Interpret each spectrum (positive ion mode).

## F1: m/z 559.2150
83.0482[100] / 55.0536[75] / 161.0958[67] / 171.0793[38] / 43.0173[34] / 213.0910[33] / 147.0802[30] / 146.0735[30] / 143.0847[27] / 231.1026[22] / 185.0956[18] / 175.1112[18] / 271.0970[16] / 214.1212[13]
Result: Ion C27H36NaO11+, likely [M+Na]+ of C27H36O11; structure open. It comes off at 142 s.
Annotated peaks: 271.0970 = C16H15O4+; 231.1026 = C14H15O3+; 213.0910 = C14H13O2+; 185.0956 = C13H13O+; 175.1112 = C12H15O+; 171.0793 = C12H11O+; 161.0958 = C11H13O+; 147.0802 = C10H11O+; 146.0735 = C10H10O+•; 143.0847 = C11H11+; 83.0482 = C5H7O+; 55.0536 = C4H7+; 43.0173 = C2H3O+

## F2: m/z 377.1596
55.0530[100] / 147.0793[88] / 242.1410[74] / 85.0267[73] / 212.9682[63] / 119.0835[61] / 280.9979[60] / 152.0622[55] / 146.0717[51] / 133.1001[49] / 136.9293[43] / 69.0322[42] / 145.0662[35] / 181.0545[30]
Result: Ion C20H25O7+, likely [M+H]+ of C20H24O7; structure open. It comes off at 142 s.

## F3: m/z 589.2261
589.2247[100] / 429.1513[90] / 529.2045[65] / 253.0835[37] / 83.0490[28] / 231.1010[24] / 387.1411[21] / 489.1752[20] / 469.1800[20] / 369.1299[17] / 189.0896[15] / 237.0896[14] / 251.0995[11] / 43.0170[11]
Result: Ion C28H38NaO12+, likely [M+Na]+ of C28H38O12; structure open. It comes off at 144 s.
Annotated peaks: 589.2247 = C28H38NaO12+ precursor; 529.2045 = C26H34NaO10+; 469.1800 = C24H30NaO8+; 231.1010 = C14H15O3+; 83.0490 = C5H7O+; 43.0170 = C2H3O+
Structure candidates for C28H38O12 [M+Na]+, most likely first: CC=C(C)C(=O)OC1C(C)=C2C(C1OC(C)=O)C(C)(OC(C)=O)CC(OC(=O)CCC)C1(O)C2OC(=O)C1(C)O (43%); CC=C(C)C(=O)OC1C(C)=C2C(C1O)C(C)(OC(C)=O)CC(OC(=O)CCC)C1(O)C2OC(=O)C1(C)OC(C)=O (in silico) (3%); none of these (54%)

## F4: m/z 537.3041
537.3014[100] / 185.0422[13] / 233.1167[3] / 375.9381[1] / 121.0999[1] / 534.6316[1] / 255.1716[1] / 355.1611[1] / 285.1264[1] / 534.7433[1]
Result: Best ion formula, uncertain: C27H46NaO9+. This scan alone may not settle the call. It comes off at 146 s.
Annotated peaks: 537.3014 = C27H46NaO9+ precursor; 255.1716 = C16H24NaO+; 233.1167 = C14H17O3+; 185.0422 = C6H10NaO5+; 121.0999 = C9H13+

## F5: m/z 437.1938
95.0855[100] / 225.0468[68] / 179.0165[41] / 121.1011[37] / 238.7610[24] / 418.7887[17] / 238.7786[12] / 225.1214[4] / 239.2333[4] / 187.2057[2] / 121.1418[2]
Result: Best ion formula, uncertain: C24H30NaO6+. This scan alone may not settle the call. Much of the strong signal is not assigned to this ion. It comes off at 146 s.

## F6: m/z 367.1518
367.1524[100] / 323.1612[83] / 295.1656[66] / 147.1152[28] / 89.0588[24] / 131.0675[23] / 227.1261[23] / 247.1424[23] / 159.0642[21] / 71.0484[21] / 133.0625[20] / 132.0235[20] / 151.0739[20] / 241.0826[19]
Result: Best ion formula, uncertain: C20H24NaO5+. It comes off at 147 s.
Annotated peaks: 367.1524 = C20H24NaO5+ precursor; 323.1612 = C19H24NaO3+; 295.1656 = C18H24NaO2+; 241.0826 = C13H14NaO3+; 159.0642 = C7H11O4+; 151.0739 = C9H11O2+; 133.0625 = C7H10NaO+; 71.0484 = C4H7O+
Structure candidates for C20H24O5 [M+Na]+, most likely first: CCOC(=O)C12C(=O)OC(C)(C)C1C2(CC)C(=O)c1ccc(C)cc1 (37%); none of these (63%)

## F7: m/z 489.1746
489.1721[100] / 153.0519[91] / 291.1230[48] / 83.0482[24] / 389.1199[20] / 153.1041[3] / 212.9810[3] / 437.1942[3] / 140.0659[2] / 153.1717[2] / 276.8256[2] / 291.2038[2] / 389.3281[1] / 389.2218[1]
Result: [M+Na]+ of C23H30O10; a weak lead is CC=C(C)C(=O)OC(c1cc(OC)c2c(c1)OCO2)C(C)OC(=O)C(C)(O)C(C)OC(C)=O or something close to it. It comes off at 148 s.
Annotated peaks: 489.1721 = C23H30NaO10+ precursor; 291.1230 = C16H19O5+; 153.0519 = C6H10NaO3+; 83.0482 = C5H7O+
Structure candidates for C23H30O10 [M+Na]+, most likely first: CC=C(C)C(=O)OC(c1cc(OC)c2c(c1)OCO2)C(C)OC(=O)C(C)(O)C(C)OC(C)=O (42%); none of these (58%)

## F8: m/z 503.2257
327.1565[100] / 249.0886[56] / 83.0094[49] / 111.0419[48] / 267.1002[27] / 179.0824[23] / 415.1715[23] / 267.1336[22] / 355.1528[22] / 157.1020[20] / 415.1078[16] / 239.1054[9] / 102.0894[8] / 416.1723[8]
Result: Best ion formula, uncertain: C25H36NaO9+. This ion alone may not settle the call. It comes off at 149 s.
Annotated peaks: 355.1528 = C19H24NaO5+; 267.1336 = C16H20NaO2+; 157.1020 = C12H13+; 111.0419 = C4H8NaO2+; 83.0094 = C2H4NaO2+

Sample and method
Sample origin: Thapsia garganica
Preparation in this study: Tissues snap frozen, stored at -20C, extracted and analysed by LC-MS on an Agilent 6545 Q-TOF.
Data set: Thapsia Chemical Defense
MassIVE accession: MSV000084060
